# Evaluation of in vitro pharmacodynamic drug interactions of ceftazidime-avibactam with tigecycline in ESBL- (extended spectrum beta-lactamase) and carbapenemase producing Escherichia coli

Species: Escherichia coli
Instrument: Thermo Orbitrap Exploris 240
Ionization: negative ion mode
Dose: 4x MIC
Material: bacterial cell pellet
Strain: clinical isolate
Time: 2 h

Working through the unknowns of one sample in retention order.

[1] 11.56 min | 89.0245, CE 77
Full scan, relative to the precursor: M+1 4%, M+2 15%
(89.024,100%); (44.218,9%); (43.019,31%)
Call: Composition C3H5O3-; not identified further. This scan alone may not settle the call. Estimated probability 0.98.
Annotated peaks: 43.019 = C2H3O- (CH2O2 lost); 89.024 = C3H5O3- precursor

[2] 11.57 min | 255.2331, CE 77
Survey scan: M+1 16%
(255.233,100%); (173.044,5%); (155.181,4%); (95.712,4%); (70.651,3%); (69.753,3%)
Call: Composition C16H31O2-; not identified further. This scan alone may not settle the call.

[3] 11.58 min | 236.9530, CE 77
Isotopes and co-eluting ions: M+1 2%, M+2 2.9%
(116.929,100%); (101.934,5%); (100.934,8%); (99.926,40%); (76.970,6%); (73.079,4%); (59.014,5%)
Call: Likely inorganic or metal-containing ion. This scan alone may not settle the call. Estimated probability 0.78.

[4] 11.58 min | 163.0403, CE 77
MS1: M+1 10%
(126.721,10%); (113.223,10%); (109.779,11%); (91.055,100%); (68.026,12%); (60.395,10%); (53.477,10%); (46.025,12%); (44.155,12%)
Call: Likely formula C9H8O3 ([M-H]-, ion C9H7O3-). Estimated probability 0.97.
Annotated peaks: 91.055 = C7H7- (C2O3 lost)
Ranked candidates for C9H8O3 [M-H]-: Phenylpyruvic acid, O=C(O)C(=O)Cc1ccccc1: 0.36; 4-oxatricyclo[5.2.1.02,6]dec-1-ene-3,5-dione, O=C1OC(=O)C2C1=C1CCC2C1: 0.06; none of these: 0.58

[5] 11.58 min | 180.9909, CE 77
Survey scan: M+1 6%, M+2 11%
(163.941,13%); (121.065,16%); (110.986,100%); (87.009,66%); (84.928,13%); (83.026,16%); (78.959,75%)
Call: Likely formula C4H7O6P ([M-H]-, ion C4H6O6P-). Estimated probability 0.85.
Annotated peaks: 78.959 = O3P-; 87.009 = C3H3O3- (CH3O3P lost); 110.986 = CH4O4P- (C3H2O2 lost)
Ranked candidates for C4H7O6P [M-H]-: 2-[hydroxy(methoxy)phosphoryl]oxyprop-2-enoic acid, C=C(OP(=O)(O)OC)C(=O)O: 0.47; COP(=O)(O)OC(=O)C(C)=O (in silico): 0.03; none of these: 0.50

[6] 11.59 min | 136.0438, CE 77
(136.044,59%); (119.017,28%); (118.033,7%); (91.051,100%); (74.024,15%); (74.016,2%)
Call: Tentative composition C4H10NO2S-.

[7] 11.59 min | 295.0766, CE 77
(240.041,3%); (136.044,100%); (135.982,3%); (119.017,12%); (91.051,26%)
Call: Ranked ion formulas (unconfirmed): C13H15N2O4S- (score 0.15, explains 61%).

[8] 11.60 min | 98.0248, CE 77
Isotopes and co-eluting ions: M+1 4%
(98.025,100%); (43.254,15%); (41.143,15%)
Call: Composition C4H4NO2-; not identified further. This scan alone may not settle the call.

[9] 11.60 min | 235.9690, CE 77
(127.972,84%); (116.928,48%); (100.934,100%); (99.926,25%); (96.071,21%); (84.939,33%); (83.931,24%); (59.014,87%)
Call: Likely inorganic or metal-containing ion. Estimated probability 0.80.

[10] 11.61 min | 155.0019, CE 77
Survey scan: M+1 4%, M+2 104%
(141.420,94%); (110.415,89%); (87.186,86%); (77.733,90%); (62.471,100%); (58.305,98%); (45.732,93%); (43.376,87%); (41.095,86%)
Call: Tentative composition C3H7O5S-. This scan alone may not settle the call. Much of the strong signal is not assigned to this ion.

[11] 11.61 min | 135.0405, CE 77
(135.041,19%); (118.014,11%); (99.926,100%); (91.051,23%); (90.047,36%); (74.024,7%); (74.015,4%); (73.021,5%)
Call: No annotation. The spectrum may be mixed.

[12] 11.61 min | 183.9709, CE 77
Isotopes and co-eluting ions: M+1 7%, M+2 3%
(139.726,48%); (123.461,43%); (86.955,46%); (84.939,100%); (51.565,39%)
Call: Likely inorganic or metal-containing ion. This scan alone may not settle the call. Estimated probability 0.78.

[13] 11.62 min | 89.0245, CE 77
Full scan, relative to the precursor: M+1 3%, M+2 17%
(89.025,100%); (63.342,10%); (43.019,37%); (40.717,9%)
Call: Composition C3H5O3-; not identified further. This scan alone may not settle the call. Estimated probability 0.98.
Annotated peaks: 43.019 = C2H3O- (CH2O2 lost); 89.025 = C3H5O3- precursor

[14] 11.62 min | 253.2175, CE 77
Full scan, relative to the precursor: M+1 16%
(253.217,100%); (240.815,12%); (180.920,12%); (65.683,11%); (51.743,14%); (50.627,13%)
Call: Tentative composition C16H29O2-. This scan alone may not settle the call.

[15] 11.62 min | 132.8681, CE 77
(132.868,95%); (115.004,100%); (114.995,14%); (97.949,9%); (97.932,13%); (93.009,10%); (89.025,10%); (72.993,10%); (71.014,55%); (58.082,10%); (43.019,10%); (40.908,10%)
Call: Unassigned. The spectrum may be mixed.
